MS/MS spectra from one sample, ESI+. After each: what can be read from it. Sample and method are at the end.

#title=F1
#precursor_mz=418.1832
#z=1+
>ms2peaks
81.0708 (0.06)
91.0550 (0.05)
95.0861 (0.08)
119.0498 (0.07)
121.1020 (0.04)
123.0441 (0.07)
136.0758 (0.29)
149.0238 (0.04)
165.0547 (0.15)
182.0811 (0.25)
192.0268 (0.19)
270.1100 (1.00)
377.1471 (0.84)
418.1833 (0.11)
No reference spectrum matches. No confident formula. Fragments with one fitting formula: 136.0758 C8H10NO+, 123.0441 C7H7O2+, 95.0861 C7H11+. Observed at 842 s.

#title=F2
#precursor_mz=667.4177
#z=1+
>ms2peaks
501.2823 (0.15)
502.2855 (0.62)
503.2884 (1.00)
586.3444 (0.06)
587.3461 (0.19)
Best ion formula, uncertain: C38H60NaO8+. This scan alone may not settle the call. Some main peaks are unassigned, so the spectrum may be mixed. Observed at 843 s.

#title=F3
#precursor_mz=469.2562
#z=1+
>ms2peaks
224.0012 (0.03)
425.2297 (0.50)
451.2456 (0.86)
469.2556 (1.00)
Best ion formula, uncertain: C26H38NaO6+. This ion alone may not settle the call. Estimated probability 0.71. Observed at 846 s.
Peak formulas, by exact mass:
469.2556 C26H38NaO6+ precursor
451.2456 C26H36NaO5+ (loss of H2O)
425.2297 C24H34NaO5+ (loss of C2H4O)

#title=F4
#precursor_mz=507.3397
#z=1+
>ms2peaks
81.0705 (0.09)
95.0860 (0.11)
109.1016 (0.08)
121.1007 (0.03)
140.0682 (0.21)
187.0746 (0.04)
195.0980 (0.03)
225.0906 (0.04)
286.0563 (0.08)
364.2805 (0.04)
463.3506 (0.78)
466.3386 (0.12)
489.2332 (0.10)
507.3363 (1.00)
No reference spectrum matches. No confident formula. Neutral losses: CO2 to 463.3506. Fragments with one fitting formula: 109.1016 C8H13+, 95.0860 C7H11+, 81.0705 C6H9+. Observed at 846 s.

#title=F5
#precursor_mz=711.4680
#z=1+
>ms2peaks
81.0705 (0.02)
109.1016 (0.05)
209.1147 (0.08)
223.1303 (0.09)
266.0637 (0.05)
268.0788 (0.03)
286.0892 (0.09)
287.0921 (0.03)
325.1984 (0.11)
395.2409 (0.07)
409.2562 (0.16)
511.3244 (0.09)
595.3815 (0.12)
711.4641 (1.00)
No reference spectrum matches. No confident formula. Fragments with one fitting formula: 109.1016 C8H13+, 81.0705 C6H9+. Observed at 849 s.

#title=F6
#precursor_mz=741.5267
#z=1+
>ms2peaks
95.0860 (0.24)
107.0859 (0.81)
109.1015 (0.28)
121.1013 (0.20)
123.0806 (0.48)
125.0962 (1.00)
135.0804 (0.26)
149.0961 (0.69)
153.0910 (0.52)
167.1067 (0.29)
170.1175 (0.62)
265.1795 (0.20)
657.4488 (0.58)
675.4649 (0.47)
Best ion formula, uncertain: C40H73N2O10+. Estimated probability 0.63. Observed at 850 s.
Peak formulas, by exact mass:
657.4488 C38H61N2O7+ (loss of C2H12O3)
265.1795 C16H25O3+
170.1175 C9H16NO2+
167.1067 C10H15O2+
153.0910 C9H13O2+
149.0961 C10H13O+
135.0804 C9H11O+
125.0962 C8H13O+
123.0806 C8H11O+
121.1013 C9H13+
109.1015 C8H13+
107.0859 C8H11+
95.0860 C7H11+

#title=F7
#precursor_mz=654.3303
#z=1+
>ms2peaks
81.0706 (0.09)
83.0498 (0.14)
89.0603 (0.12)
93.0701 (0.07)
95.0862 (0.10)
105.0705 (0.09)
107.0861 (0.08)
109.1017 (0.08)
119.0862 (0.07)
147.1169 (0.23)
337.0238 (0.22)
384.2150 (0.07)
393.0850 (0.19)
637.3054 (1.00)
Tentatively CC(C)(C)c1ccc(OP2(=O)OCC3(CO2)COP(=O)(Oc2ccc(C(C)(C)C)cc2C(C)(C)C)OC3)c(C(C)(C)C)c1 (C33H50O8P2, [M+NH4]+). This scan alone may not settle the call. Estimated probability 0.56. Observed at 853 s.
Chance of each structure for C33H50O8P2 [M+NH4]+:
CC(C)(C)c1ccc(OP2(=O)OCC3(CO2)COP(=O)(Oc2ccc(C(C)(C)C)cc2C(C)(C)C)OC3)c(C(C)(C)C)c1 (0.56)
not listed (0.44)
Peak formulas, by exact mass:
637.3054 C33H51O8P2+ (loss of NH3)
337.0238 C11H15O8P2+
147.1169 C11H15+
119.0862 C9H11+
109.1017 C8H13+
107.0861 C8H11+
105.0705 C8H9+
95.0862 C7H11+
93.0701 C7H9+
83.0498 C5H7O+
81.0706 C6H9+

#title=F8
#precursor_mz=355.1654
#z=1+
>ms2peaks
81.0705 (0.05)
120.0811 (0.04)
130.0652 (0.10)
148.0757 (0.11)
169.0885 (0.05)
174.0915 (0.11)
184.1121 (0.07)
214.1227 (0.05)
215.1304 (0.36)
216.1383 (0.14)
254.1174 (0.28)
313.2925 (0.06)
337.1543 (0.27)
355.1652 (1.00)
Tentatively Asperorydine H, CNc1cccc2c1C(=O)C1C3C(O)=C(C(C)=O)C(=O)N3C(C)(C)C1C2 (C20H22N2O4, [M+H]+). Estimated probability 0.64. Observed at 853 s.
Chance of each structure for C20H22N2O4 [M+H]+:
Asperorydine H, CNc1cccc2c1C(=O)C1C3C(O)=C(C(C)=O)C(=O)N3C(C)(C)C1C2 (0.64)
not listed (0.36)
Peak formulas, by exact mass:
355.1652 C20H23N2O4+ precursor
337.1543 C20H21N2O3+ (loss of H2O)
254.1174 C16H16NO2+
216.1383 C14H18NO+
215.1304 C14H17NO+•
214.1227 C14H16NO+
184.1121 C13H14N+
174.0915 C11H12NO+
169.0885 C12H11N+•
148.0757 C9H10NO+
130.0652 C9H8N+
120.0811 C8H10N+
81.0705 C6H9+

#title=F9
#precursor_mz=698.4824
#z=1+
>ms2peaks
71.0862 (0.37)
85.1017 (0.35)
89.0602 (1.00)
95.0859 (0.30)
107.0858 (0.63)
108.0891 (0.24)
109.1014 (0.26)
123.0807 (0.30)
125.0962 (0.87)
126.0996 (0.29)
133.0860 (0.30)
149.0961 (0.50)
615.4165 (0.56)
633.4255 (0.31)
Best ion formula, uncertain: C38H68NO10+. Estimated probability 0.77. Observed at 856 s.
Peak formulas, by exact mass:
633.4255 C36H59NO8+•
149.0961 C10H13O+
125.0962 C8H13O+
123.0807 C8H11O+
109.1014 C8H13+
107.0858 C8H11+
95.0859 C7H11+
85.1017 C6H13+
71.0862 C5H11+

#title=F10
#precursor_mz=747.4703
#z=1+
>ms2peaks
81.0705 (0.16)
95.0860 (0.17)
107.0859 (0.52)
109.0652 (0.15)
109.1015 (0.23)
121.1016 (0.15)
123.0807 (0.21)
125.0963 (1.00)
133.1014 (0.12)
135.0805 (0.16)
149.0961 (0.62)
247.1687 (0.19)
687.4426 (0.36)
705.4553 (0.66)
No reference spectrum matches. No confident formula. Fragments with one fitting formula: 149.0961 C10H13O+, 135.0805 C9H11O+, 133.1014 C10H13+, 125.0963 C8H13O+, 123.0807 C8H11O+, 121.1016 C9H13+, 109.1015 C8H13+, 109.0652 C7H9O+, 107.0859 C8H11+, 95.0860 C7H11+, 81.0705 C6H9+. Observed at 859 s.

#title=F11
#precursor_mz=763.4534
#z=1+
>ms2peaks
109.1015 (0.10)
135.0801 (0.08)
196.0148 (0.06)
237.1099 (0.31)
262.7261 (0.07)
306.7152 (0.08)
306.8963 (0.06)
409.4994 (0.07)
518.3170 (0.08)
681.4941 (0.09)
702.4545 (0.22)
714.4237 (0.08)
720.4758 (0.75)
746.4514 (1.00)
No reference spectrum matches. No confident formula. Fragments with one fitting formula: 109.1015 C8H13+. Observed at 860 s.

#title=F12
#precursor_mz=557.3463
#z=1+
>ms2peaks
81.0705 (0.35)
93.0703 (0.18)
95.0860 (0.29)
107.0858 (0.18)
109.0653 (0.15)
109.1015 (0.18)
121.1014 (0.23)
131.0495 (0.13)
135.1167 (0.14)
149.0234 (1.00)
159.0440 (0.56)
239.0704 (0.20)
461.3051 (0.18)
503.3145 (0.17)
Best ion formula, uncertain: C33H49O7+. This ion alone may not settle the call. Estimated probability 0.71. Observed at 860 s.
Peak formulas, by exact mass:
461.3051 C31H41O3+ (loss of C2H8O4)
239.0704 C15H11O3+
159.0440 C10H7O2+
149.0234 C8H5O3+
135.1167 C10H15+
131.0495 C9H7O+
121.1014 C9H13+
109.1015 C8H13+
109.0653 C7H9O+
107.0858 C8H11+
95.0860 C7H11+
93.0703 C7H9+
81.0705 C6H9+

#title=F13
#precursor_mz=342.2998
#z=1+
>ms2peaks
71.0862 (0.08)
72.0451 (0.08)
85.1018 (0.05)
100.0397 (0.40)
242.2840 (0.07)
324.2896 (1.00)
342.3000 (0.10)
[M+H]+ of C20H39NO3; probably 4-(hexadecylamino)-4-oxobutanoic acid, CCCCCCCCCCCCCCCCNC(=O)CCC(=O)O or a near isomer. Class: Fatty Acyls. Estimated probability 0.72. Observed at 861 s.
Chance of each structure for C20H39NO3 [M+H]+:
4-(hexadecylamino)-4-oxobutanoic acid, CCCCCCCCCCCCCCCCNC(=O)CCC(=O)O (0.72)
not listed (0.28)
Peak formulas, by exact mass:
342.3000 C20H40NO3+ precursor
324.2896 C20H38NO2+ (loss of H2O)
242.2840 C16H36N+
100.0397 C4H6NO2+
85.1018 C6H13+
72.0451 C3H6NO+
71.0862 C5H11+

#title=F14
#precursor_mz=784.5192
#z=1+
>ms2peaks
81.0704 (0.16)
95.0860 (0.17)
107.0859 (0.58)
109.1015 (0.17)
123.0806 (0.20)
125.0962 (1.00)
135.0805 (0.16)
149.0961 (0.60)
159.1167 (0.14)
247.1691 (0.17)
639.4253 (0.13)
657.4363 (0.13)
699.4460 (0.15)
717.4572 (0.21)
[M+NH4]+ of C42H70O12; a weak lead is COC1CC(CC2CCC(C)C(C(C)C(=O)O)O2)OC2(OC(C)(C3CCC(C)(C4OC(C5OC(O)(COC(C)=O)C(C)CC5C)CC4C)O3)CC2C)C1C or something close to it. Estimated probability 0.52. Observed at 861 s.
Chance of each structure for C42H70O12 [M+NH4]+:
COC1CC(CC2CCC(C)C(C(C)C(=O)O)O2)OC2(OC(C)(C3CCC(C)(C4OC(C5OC(O)(COC(C)=O)C(C)CC5C)CC4C)O3)CC2C)C1C (0.39)
not listed (0.61)
Peak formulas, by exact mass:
717.4572 C41H65O10+ (loss of CH9NO2)
699.4460 C41H63O9+ (loss of CH11NO3)
657.4363 C39H61O8+
639.4253 C39H59O7+
247.1691 C16H23O2+
159.1167 C12H15+
149.0961 C10H13O+
135.0805 C9H11O+
125.0962 C8H13O+
123.0806 C8H11O+
109.1015 C8H13+
107.0859 C8H11+
95.0860 C7H11+
81.0704 C6H9+

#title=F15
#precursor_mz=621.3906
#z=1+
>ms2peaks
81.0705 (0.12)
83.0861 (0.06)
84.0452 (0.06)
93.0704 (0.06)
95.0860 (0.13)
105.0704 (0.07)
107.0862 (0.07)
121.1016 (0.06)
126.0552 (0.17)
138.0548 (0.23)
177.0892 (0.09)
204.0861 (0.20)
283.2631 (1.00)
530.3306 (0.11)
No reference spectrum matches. No confident formula. Fragments with one fitting formula: 138.0548 C7H8NO2+, 126.0552 C6H8NO2+, 121.1016 C9H13+, 107.0862 C8H11+, 105.0704 C8H9+, 95.0860 C7H11+, 93.0704 C7H9+, 83.0861 C6H11+, 81.0705 C6H9+. Observed at 863 s.

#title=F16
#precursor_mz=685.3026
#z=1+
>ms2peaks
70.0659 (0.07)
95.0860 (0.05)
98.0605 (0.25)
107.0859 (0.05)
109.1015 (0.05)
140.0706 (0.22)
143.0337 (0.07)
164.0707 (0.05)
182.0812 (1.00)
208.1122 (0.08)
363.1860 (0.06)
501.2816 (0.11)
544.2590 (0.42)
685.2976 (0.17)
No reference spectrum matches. Ranked ion formulas (unconfirmed): C28H49N2O17+ (score 0.36, explains 83%). Fragments with one fitting formula: 140.0706 C7H10NO2+, 107.0859 C8H11+, 98.0605 C5H8NO+, 95.0860 C7H11+. Observed at 863 s.

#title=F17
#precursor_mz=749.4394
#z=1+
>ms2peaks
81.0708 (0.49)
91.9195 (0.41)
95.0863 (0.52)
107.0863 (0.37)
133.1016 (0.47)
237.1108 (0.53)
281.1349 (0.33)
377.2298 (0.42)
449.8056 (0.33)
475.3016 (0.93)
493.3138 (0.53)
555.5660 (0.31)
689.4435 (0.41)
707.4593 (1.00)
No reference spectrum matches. No confident formula. Fragments with one fitting formula: 133.1016 C10H13+, 107.0863 C8H11+. Observed at 868 s.

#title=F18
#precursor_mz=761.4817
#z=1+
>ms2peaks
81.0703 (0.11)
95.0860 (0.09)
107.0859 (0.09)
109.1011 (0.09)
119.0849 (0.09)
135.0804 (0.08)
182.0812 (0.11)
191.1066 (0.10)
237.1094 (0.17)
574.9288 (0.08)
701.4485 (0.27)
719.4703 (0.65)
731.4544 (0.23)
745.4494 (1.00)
Ion C41H70NaO11+, likely [M+Na]+ of C41H70O11; structure open. This ion alone may not settle the call. Estimated probability 0.79. Observed at 868 s.
Peak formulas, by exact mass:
745.4494 C40H66NaO11+ (loss of CH4)
719.4703 C39H68NaO10+ (loss of C2H2O)
237.1094 C11H18NaO4+
191.1066 C12H15O2+
135.0804 C9H11O+
119.0849 C9H11+
109.1011 C8H13+
107.0859 C8H11+
95.0860 C7H11+
81.0703 C6H9+

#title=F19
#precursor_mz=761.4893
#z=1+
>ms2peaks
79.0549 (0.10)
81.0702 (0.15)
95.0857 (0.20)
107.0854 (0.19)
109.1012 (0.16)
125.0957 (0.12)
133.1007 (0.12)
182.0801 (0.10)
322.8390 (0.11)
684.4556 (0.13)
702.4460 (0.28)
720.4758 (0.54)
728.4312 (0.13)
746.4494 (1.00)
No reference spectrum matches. No confident formula. Fragments with one fitting formula: 109.1012 C8H13+, 107.0854 C8H11+, 95.0857 C7H11+, 81.0702 C6H9+, 79.0549 C6H7+. Observed at 871 s.

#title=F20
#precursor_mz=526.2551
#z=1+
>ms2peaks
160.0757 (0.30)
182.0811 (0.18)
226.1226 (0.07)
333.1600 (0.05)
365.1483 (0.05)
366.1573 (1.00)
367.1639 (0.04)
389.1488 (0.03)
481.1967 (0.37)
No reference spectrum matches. Ranked ion formulas (unconfirmed): C28H36N3O7+ (score 0.25, explains 97%). Observed at 872 s.

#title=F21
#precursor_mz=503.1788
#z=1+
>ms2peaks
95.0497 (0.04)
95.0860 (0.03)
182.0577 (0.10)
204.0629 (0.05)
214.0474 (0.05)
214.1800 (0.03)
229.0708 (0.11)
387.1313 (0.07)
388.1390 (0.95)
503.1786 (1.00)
Best ion formula, uncertain: C26H28N2NaO7+. This ion alone may not settle the call. Estimated probability 0.69. Observed at 875 s.
Peak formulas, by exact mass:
503.1786 C26H28N2NaO7+ precursor
388.1390 C20H22NO7+
387.1313 C21H20N2NaO4+
229.0708 C10H13O6+
214.0474 C10H9NNaO3+
204.0629 C9H11NNaO3+
182.0577 C10H9NNaO+
95.0497 C6H7O+

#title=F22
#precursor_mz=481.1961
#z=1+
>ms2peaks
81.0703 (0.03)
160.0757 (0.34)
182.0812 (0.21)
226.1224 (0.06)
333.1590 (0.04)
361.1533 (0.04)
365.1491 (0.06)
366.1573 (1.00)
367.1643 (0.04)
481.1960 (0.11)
Best ion formula, uncertain: C26H29N2O7+. Estimated probability 0.70. Observed at 877 s.
Peak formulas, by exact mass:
481.1960 C26H29N2O7+ precursor
366.1573 C21H22N2O4+•
365.1491 C21H21N2O4+
226.1224 C15H16NO+
182.0812 C9H12NO3+
160.0757 C10H10NO+

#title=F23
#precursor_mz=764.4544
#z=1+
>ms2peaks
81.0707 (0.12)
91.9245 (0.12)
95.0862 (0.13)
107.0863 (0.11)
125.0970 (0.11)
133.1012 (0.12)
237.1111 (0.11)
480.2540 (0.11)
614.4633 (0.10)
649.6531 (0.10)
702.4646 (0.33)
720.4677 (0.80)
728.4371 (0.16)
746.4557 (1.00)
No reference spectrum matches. No confident formula. Neutral losses: CO2 to 720.4677. Fragments with one fitting formula: 133.1012 C10H13+, 107.0863 C8H11+, 95.0862 C7H11+. Observed at 879 s.

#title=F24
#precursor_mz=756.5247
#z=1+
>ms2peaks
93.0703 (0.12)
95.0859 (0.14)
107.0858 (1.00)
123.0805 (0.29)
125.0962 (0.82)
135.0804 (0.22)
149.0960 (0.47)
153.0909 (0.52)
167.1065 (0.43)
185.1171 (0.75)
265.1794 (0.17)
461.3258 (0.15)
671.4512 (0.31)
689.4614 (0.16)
Ion C41H74NO11+, likely [M+NH4]+ of C41H70O11; structure open. Estimated probability 1.00. Observed at 879 s.
Chance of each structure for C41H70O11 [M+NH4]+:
COC1CC(CC2CCC(C)C(C(C)C(=O)O)O2)OC2(OC(C)(C3CCC(C)(C4OC(C5OC(CO)(OC)C(C)CC5C)CC4C)O3)CC2C)C1C (0.08)
COCC1(O)OC(C2CC(C)C(C3(C)CCC(C4(C)CC(C)C5(OC(CC6CCC(C)C(C(C)C(=O)O)O6)CC(OC)C5C)O4)O3)O2)C(C)CC1C (0.04)
COC(=O)C(C)C1OC(CC2CC(OC)C(C)C3(O2)OC(C)(C2CCC(C)(C4OC(C5OC(O)(CO)C(C)CC5C)CC4C)O2)CC3C)CCC1C (in silico) (0.04)
COC1CC(CC(O)CCC(C)C=C(C)C(=O)O)OC2(OC(C)(C3CCC(C)(C4OC(C5OC(OC)(OC)C(C)CC5C)CC4C)O3)CC2C)C1C (0.04)
not listed (0.80)
Peak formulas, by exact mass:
689.4614 C40H65O9+ (loss of CH9NO2)
671.4512 C40H63O8+ (loss of CH11NO3)
461.3258 C28H45O5+
265.1794 C16H25O3+
185.1171 C10H17O3+
167.1065 C10H15O2+
153.0909 C9H13O2+
149.0960 C10H13O+
135.0804 C9H11O+
125.0962 C8H13O+
123.0805 C8H11O+
107.0858 C8H11+
95.0859 C7H11+
93.0703 C7H9+

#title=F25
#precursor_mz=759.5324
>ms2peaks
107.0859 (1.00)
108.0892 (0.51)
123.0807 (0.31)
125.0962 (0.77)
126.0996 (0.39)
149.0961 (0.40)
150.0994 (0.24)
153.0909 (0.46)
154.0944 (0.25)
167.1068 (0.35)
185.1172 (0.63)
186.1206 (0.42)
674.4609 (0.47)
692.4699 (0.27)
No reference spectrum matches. No confident formula. Fragments with one fitting formula: 149.0961 C10H13O+, 125.0962 C8H13O+, 123.0807 C8H11O+, 107.0859 C8H11+. Observed at 884 s.

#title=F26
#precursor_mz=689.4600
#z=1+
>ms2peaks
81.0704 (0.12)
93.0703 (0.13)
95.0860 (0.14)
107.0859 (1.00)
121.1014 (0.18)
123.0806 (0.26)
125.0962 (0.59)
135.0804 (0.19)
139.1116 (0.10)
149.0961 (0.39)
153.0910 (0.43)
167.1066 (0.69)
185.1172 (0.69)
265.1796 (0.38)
Ion C40H65O9+, likely [M+H]+ of C40H64O9; structure open. Estimated probability 0.72. Observed at 885 s.
Peak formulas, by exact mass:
265.1796 C16H25O3+
185.1172 C10H17O3+
167.1066 C10H15O2+
153.0910 C9H13O2+
149.0961 C10H13O+
139.1116 C9H15O+
135.0804 C9H11O+
125.0962 C8H13O+
123.0806 C8H11O+
121.1014 C9H13+
107.0859 C8H11+
95.0860 C7H11+
93.0703 C7H9+
81.0704 C6H9+

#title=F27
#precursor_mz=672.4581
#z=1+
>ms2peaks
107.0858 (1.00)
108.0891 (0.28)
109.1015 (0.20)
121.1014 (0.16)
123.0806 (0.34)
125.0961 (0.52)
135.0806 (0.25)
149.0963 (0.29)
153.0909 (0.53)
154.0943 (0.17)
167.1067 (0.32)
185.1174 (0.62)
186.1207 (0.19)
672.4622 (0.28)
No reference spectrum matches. Ranked ion formulas (unconfirmed): C38H62N3O7+ (score 0.14, explains 76%). Fragments with one fitting formula: 149.0963 C10H13O+, 135.0806 C9H11O+, 125.0961 C8H13O+, 123.0806 C8H11O+, 121.1014 C9H13+, 109.1015 C8H13+, 107.0858 C8H11+. Observed at 886 s.

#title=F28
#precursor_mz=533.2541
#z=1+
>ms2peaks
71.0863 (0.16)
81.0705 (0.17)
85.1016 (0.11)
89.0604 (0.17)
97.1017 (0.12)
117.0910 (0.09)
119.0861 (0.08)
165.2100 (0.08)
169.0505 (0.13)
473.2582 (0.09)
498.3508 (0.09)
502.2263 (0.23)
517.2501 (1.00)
Best ion formula, uncertain: C33H33N4O3+. This scan alone may not settle the call. Observed at 890 s.

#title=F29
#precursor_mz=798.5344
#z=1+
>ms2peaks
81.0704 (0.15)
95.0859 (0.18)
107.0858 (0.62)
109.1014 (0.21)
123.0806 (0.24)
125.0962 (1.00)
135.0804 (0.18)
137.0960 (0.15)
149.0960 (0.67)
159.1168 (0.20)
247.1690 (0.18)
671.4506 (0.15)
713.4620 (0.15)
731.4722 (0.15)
[M+NH4]+ of C43H72O12; a weak lead is COC(=O)C(C)C1OC(CC2CC(OC)C(C)C3(O2)OC(C)(C2CCC(C)(C4OC(C5OC(O)(COC(C)=O)C(C)CC5C)CC4C)O2)CC3C)CCC1C or something close to it. Estimated probability 0.51. Observed at 891 s.
Chance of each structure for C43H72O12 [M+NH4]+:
COC(=O)C(C)C1OC(CC2CC(OC)C(C)C3(O2)OC(C)(C2CCC(C)(C4OC(C5OC(O)(COC(C)=O)C(C)CC5C)CC4C)O2)CC3C)CCC1C (0.27)
COC1CC(CC2CCC(C)C(C(C)C(=O)O)O2)OC2(OC(C)(C3CCC(C)(C4OC(C5OC(COC(C)=O)(OC)C(C)CC5C)CC4C)O3)CC2C)C1C (in silico) (0.03)
not listed (0.70)
Peak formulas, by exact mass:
731.4722 C42H67O10+ (loss of CH9NO2)
713.4620 C42H65O9+ (loss of CH11NO3)
671.4506 C40H63O8+
247.1690 C16H23O2+
159.1168 C12H15+
149.0960 C10H13O+
137.0960 C9H13O+
135.0804 C9H11O+
125.0962 C8H13O+
123.0806 C8H11O+
109.1014 C8H13+
107.0858 C8H11+
95.0859 C7H11+
81.0704 C6H9+

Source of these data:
Sample origin: Streptomyces scabies
Mass spectrometer: Q Exactive
Study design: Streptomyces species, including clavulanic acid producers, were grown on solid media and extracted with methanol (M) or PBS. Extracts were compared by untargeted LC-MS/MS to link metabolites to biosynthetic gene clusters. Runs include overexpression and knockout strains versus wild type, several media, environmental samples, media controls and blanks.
This injection: genotype: knockout; medium: MYM; extract: methanol
Data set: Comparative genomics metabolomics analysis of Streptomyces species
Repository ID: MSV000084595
